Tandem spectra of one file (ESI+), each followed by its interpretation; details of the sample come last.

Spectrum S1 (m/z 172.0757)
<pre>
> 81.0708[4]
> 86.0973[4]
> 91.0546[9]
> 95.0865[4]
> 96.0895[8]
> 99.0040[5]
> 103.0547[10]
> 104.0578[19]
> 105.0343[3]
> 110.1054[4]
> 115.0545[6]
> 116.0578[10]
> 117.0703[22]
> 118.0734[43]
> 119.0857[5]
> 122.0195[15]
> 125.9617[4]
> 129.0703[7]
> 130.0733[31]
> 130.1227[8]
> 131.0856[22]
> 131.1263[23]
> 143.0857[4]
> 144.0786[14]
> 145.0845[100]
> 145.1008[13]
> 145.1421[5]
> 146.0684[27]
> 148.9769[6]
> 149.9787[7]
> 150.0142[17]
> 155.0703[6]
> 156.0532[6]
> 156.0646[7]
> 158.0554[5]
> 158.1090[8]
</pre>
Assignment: Ion formula probably C11H10NO+. This ion alone may not settle the call. Some main peaks are unassigned, so the spectrum may be mixed. Retention 533 s.

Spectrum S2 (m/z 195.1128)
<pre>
> 70.0658[25] = C4H8N+ (C6H7NO2 lost)
> 72.0815[100] = C4H10N+ (C6H5NO2 lost)
> 81.0705[32] = C6H9+ (C4H6N2O2 lost)
> 82.0738[13]
> 86.0606[13] = C4H8NO+ (C6H7NO lost)
> 91.0548[7] = C7H7+ (C3H8N2O2 lost)
> 93.0703[5] = C7H9+ (C3H6N2O2 lost)
> 95.0860[43] = C7H11+ (C3H4N2O2 lost)
> 96.0893[41]
> 98.0605[32] = C5H8NO+ (C5H7NO lost)
> 105.0701[6] = C8H9+ (C2H6N2O2 lost)
> 107.0496[5] = C7H7O+ (C3H8N2O lost)
> 107.0859[19] = C8H11+ (C2H4N2O2 lost)
> 109.1015[15] = C8H13+ (C2H2N2O2 lost)
> 110.1048[13]
> 121.1013[6] = C9H13+ (CH2N2O2 lost)
> 123.1171[5] = C9H15+ (CN2O2 lost)
> 124.0506[8]
> 124.1108[8]
> 129.0659[15] = C5H9N2O2+ (C5H6 lost)
> 133.0995[13]
> 135.1150[9]
> 136.1121[17] = C9H14N+ (CHNO2 lost)
> 137.0963[5] = C9H13O+ (CH2N2O lost)
> 139.0734[16]
> 141.1367[7]
> 143.0794[19]
> 147.0417[51]
> 149.1051[5]
> 151.0729[13]
> 151.1100[11]
> 152.1490[13]
> 161.0931[5]
> 169.1302[38]
> 179.0664[7]
> 179.1058[15]
</pre>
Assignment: Ion formula probably C10H15N2O2+. Retention 535 s.

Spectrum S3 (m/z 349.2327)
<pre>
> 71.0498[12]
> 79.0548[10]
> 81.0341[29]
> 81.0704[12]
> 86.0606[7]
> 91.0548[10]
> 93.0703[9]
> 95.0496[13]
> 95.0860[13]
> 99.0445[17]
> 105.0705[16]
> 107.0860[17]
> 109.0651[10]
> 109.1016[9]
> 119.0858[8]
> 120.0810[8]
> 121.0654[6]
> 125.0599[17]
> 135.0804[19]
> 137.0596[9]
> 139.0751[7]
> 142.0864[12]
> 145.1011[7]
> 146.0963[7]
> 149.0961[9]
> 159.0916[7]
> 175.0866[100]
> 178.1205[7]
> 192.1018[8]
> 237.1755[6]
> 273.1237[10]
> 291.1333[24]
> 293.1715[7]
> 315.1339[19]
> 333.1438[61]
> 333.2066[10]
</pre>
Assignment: Small ions: 159.0916 C10H11N2+, 149.0961 C10H13O+, 146.0963 C10H12N+, 145.1011 C11H13+, 142.0864 C7H12NO2+, 135.0804 C9H11O+, 125.0599 C7H9O2+, 121.0654 C8H9O+, 120.0810 C8H10N+, 119.0858 C9H11+, 109.1016 C8H13+, 109.0651 C7H9O+, 107.0860 C8H11+, 99.0445 C5H7O2+, 95.0860 C7H11+, 95.0496 C6H7O+, 93.0703 C7H9+, 91.0548 C7H7+, 86.0606 C4H8NO+, 81.0704 C6H9+, 79.0548 C6H7+. Retention 542 s.

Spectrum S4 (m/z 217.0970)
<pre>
> 70.0658[4]
> 72.0450[20] = C3H6NO+ (C9H7NO lost)
> 100.0397[100] = C4H6NO2+ (C8H7N lost)
> 118.0653[60] = C8H8N+ (C4H5NO2 lost)
> 120.0810[3]
> 130.0652[43] = C9H8N+ indolylmethyl (quinolinium)
> 154.1226[2]
> 156.0687[1]
> 157.0760[57] = C10H9N2+ (C2H4O2 lost)
> 158.0600[35] = C10H8NO+ (C2H5NO lost)
> 171.0917[6] = C11H11N2+ (CH2O2 lost)
> 172.1119[5]
> 175.0866[65] = C10H11N2O+ (C2H2O lost)
> 188.0945[2]
> 199.0864[8] = C12H11N2O+ (H2O lost)
> 217.0971[15] = C12H13N2O2+ (precursor)
</pre>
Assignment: [M+H]+ of C12H12N2O2, probably N-Acetyl-beta-oxotryptamine, CC(=O)NCC(=O)c1c[nH]c2ccccc12. Class: Indoles and derivatives. Retention 534 s.
Ranked candidates for C12H12N2O2 [M+H]+: N-Acetyl-beta-oxotryptamine, CC(=O)NCC(=O)c1c[nH]c2ccccc12 (71%) | N-[(1S)-1-(1H-indol-3-yl)-2-oxoethyl]acetamide, CC(=O)NC(C=O)c1c[nH]c2ccccc12 (4%) | other (25%)

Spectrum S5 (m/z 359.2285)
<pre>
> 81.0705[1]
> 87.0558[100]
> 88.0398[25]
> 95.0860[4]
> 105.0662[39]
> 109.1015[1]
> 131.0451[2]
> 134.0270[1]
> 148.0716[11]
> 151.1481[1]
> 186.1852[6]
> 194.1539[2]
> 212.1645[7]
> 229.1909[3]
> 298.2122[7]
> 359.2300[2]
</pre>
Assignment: Tentative formulas, best first: C16H31N4O5+ 0.65. The first would be C16H30N4O5 as [M+H]+. Assuming C16H31N4O5+: fragments: 298.2122 C15H28N3O3+, 212.1645 C12H22NO2+, 186.1852 C11H24NO+, 148.0716 C4H10N3O3+, 105.0662 C3H9N2O2+, 88.0398 C3H6NO2+, 87.0558 C3H7N2O+. Retention 538 s.

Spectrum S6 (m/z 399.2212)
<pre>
> 87.0558[6] = C3H7N2O+
> 109.0374[2]
> 127.0480[7] = C3H8N2NaO2+
> 153.0271[3]
> 170.0536[6] = C4H9N3NaO3+
> 183.0481[1]
> 196.0330[39] = C5H7N3NaO4+
> 226.1777[63] = C11H25NNaO2+ (C5H7N3O4 lost)
> 252.1569[41] = C12H23NNaO3+ (C4H9N3O3 lost)
> 269.1834[30]
> 295.1627[65]
> 399.2213[100] = C16H32N4NaO6+ (precursor)
</pre>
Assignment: Ion formula probably C16H32N4NaO6+. Retention 536 s.

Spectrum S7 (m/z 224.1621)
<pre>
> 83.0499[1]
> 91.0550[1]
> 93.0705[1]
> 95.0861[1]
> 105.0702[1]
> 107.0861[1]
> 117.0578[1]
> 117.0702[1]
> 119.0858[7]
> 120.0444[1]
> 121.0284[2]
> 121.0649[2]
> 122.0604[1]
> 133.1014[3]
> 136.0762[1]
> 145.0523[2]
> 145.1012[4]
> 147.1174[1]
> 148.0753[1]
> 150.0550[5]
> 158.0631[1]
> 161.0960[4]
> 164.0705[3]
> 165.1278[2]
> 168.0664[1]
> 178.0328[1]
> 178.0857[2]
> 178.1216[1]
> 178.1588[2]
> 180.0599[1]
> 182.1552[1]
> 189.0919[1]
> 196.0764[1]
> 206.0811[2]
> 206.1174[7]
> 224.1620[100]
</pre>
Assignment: Precursor loses C2H6O to 178.1216. Retention 543 s.

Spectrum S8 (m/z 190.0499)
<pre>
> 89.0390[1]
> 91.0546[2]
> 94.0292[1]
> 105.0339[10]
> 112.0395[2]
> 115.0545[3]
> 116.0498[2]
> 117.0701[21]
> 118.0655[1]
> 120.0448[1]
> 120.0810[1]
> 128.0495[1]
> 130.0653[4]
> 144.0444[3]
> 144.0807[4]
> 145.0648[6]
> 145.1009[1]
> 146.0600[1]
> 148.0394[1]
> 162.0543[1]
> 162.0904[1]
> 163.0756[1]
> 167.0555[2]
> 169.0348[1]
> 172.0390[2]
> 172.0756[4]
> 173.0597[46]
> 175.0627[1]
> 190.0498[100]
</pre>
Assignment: Composition C10H8NO3+; not identified further. Retention 539 s.

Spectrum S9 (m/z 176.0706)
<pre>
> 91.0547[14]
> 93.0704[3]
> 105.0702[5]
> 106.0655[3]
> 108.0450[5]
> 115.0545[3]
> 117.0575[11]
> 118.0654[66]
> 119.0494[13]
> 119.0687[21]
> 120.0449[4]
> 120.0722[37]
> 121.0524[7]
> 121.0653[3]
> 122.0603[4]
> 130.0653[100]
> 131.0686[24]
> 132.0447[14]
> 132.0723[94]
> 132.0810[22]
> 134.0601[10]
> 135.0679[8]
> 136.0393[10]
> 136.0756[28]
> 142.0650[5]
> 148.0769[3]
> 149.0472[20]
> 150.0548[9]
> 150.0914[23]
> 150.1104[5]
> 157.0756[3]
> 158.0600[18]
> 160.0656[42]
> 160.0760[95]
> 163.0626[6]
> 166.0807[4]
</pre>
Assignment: C10H10NO2+; most likely C10H9NO2 as [M+H]+. No structure assigned. Retention 535 s.

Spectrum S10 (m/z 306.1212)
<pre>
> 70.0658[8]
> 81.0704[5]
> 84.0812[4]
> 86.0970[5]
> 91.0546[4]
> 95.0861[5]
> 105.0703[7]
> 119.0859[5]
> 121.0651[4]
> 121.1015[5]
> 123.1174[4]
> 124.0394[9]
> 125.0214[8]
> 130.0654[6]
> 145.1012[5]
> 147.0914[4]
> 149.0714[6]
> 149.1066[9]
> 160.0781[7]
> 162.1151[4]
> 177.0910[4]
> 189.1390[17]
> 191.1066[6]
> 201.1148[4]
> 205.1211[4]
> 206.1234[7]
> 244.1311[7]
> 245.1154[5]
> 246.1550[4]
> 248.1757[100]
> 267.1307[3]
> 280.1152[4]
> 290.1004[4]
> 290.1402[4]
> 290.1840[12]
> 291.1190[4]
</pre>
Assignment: Composition C16H17N3NaO2+; not identified further. This ion alone may not settle the call. Some main peaks are unassigned, so the spectrum may be mixed. Retention 542 s.

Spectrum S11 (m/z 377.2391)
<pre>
> 81.0704[2]
> 87.0558[100] = C3H7N2O+
> 88.0398[29] = C3H6NO2+
> 95.0860[5] = C7H11+
> 105.0662[47] = C3H9N2O2+
> 109.1016[2]
> 113.0349[1]
> 131.0452[3]
> 148.0716[15] = C4H10N3O3+
> 151.1481[3]
> 168.1747[2]
> 186.1852[9] = C11H24NO+ (C5H9N3O5 lost)
> 194.1539[1]
> 204.1959[2]
> 212.1644[12] = C12H22NO2+ (C4H11N3O4 lost)
> 229.1909[4]
> 280.2018[3]
> 298.2123[5] = C15H28N3O3+ (CH5NO3 lost)
> 341.2181[6] = C16H29N4O4+ (2 H2O lost)
> 359.2289[3]
</pre>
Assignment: Ion formula probably C16H33N4O6+. Class: Carboxylic acids and derivatives. Retention 536 s.

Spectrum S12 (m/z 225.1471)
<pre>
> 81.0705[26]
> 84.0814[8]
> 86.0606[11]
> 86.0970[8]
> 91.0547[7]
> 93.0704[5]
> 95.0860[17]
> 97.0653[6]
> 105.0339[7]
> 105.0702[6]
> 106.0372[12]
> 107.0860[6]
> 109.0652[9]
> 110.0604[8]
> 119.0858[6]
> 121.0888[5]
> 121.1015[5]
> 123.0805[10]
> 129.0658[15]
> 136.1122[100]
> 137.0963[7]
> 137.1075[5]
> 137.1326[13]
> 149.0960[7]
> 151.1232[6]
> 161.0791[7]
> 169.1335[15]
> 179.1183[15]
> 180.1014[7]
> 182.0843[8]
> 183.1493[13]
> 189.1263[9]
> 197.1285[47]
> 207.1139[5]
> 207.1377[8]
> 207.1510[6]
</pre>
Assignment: Small ions: 169.1335 C9H17N2O+, 151.1232 C9H15N2+, 149.0960 C10H13O+, 137.1326 C10H17+, 137.0963 C9H13O+, 123.0805 C8H11O+, 121.1015 C9H13+, 119.0858 C9H11+, 109.0652 C7H9O+, 107.0860 C8H11+, 105.0702 C8H9+, 97.0653 C6H9O+, 95.0860 C7H11+, 93.0704 C7H9+, 91.0547 C7H7+, 86.0970 C5H12N+. Retention 533 s.

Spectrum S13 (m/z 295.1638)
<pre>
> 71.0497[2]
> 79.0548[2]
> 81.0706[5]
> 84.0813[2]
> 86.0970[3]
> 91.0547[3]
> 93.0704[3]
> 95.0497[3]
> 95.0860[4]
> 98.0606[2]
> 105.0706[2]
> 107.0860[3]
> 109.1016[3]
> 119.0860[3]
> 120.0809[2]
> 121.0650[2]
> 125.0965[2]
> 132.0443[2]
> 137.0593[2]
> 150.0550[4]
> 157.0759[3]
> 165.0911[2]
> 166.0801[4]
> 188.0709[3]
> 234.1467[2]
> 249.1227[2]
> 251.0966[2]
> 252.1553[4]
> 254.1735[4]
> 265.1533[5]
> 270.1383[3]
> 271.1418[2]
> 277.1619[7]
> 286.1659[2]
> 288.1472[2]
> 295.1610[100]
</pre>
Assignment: Precursor loses CH2O to 265.1533, C2H6O to 249.1227. Small ions: 132.0443 C8H6NO+, 125.0965 C8H13O+, 121.0650 C8H9O+, 120.0809 C8H10N+, 119.0860 C9H11+, 109.1016 C8H13+, 107.0860 C8H11+, 98.0606 C5H8NO+, 95.0860 C7H11+, 95.0497 C6H7O+, 93.0704 C7H9+, 91.0547 C7H7+, 86.0970 C5H12N+, 84.0813 C5H10N+, 79.0548 C6H7+, 71.0497 C4H7O+. Often a marker: 120.0809 (phenylalanine immonium), 91.0547 (benzyl or tropylium), 86.0970 (leucine or isoleucine immonium); isomers are possible. Retention 532 s.

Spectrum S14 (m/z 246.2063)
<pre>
> 70.0658[94] = C4H8N+ (C9H20O3 lost)
> 71.0691[36]
> 81.0704[3]
> 83.0862[1]
> 92.0581[1]
> 95.0860[10] = C7H11+ (C6H17NO3 lost)
> 98.0605[32] = C5H8NO+ (C8H20O2 lost)
> 99.0637[18]
> 103.0545[2]
> 104.0578[2]
> 109.1015[4] = C8H13+ (C5H15NO3 lost)
> 120.0810[82] = C8H10N+ (C5H18O3 lost)
> 121.0844[100]
> 131.0492[1]
> 132.0525[2]
> 151.1481[4]
> 153.0658[2]
> 154.0737[20]
> 155.0774[19]
> 168.1747[2]
> 172.1117[2]
> 173.1155[10]
> 186.1852[21] = C11H24NO+ (C2H4O2 lost)
> 201.1108[1]
> 210.1851[4]
> 217.1342[1]
> 218.1368[15]
> 228.1957[11] = C13H26NO2+ (H2O lost)
</pre>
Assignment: Composition C13H28NO3+; not identified further. Retention 534 s.

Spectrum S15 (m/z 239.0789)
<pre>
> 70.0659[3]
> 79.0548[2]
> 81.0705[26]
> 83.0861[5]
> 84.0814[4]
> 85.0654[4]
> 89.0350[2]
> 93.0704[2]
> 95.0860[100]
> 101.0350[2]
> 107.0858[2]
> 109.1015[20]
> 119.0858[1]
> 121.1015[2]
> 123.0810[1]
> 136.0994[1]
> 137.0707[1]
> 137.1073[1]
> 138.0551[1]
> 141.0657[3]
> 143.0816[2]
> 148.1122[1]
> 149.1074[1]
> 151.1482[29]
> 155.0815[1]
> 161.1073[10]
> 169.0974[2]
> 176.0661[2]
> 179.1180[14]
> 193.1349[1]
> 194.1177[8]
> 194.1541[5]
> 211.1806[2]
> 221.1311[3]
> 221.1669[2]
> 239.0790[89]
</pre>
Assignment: Composition C12H12N2NaO2+; not identified further. This ion alone may not settle the call. Retention 535 s.

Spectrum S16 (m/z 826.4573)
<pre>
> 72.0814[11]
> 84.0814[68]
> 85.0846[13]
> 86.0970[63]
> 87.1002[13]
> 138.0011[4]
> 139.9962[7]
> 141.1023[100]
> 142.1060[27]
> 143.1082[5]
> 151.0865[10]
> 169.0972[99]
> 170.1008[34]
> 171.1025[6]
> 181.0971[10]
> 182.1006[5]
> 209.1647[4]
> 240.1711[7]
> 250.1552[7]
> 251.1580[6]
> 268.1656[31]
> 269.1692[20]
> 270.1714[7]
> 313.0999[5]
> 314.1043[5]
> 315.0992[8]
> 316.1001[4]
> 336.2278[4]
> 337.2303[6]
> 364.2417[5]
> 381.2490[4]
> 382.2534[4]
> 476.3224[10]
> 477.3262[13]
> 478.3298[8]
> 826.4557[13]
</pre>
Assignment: Small ions: 169.0972 C8H13N2O2+, 151.0865 C8H11N2O+, 141.1023 C7H13N2O+, 86.0970 C5H12N+, 84.0814 C5H10N+. Often a marker: 86.0970 (leucine or isoleucine immonium), 84.0814 (lysine or pipecolate immonium); isomers are possible. Retention 539 s.

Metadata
Source: Streptomyces scabies
Instrument: Q Exactive
This injection: medium: YMS; genotype: wild type; extract: methanol
Title: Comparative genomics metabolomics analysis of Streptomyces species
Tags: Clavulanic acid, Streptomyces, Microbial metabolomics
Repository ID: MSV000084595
